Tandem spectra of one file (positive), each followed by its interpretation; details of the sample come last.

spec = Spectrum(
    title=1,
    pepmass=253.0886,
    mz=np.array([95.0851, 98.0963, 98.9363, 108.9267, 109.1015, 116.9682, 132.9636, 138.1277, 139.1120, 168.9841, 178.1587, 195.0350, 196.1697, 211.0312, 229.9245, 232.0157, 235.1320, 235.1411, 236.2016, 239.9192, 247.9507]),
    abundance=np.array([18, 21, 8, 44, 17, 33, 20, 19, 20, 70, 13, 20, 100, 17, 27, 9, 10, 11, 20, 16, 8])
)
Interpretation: Low-mass fragments fit 139.1120 C9H15O+, 109.1015 C8H13+, 95.0851 C7H11+. No formula scored well. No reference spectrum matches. Observed at 36.6 min.

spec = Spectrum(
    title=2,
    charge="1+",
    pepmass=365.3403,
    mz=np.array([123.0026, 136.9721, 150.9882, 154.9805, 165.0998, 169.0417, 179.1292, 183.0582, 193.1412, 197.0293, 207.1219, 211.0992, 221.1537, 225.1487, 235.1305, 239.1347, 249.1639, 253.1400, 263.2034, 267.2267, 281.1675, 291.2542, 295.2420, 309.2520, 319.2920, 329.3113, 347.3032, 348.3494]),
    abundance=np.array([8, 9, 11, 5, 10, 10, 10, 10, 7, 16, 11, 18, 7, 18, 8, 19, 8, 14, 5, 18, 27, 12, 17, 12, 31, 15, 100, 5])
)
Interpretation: The ion is C24H45O2+. This scan alone may not settle the call. Much of the strong signal is not assigned to this ion. Observed at 36.8 min.

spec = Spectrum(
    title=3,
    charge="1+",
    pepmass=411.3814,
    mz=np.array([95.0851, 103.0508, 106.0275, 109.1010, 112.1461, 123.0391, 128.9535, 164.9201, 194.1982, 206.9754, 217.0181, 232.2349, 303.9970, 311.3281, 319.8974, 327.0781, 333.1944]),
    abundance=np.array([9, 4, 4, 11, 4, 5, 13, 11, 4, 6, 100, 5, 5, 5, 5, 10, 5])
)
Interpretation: Low-mass fragments fit 109.1010 C8H13+, 95.0851 C7H11+. No formula scored well. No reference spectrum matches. Observed at 36.8 min.

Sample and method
Organism or sample type: Homo sapiens
MS platform: LTQ Orbitrap Velos
Run details: material: Calu-3 2B4 cells; time: 12 hours; treatment: MERS-CoV delta35 mutant infection; method: lipidomics, positive mode
Title: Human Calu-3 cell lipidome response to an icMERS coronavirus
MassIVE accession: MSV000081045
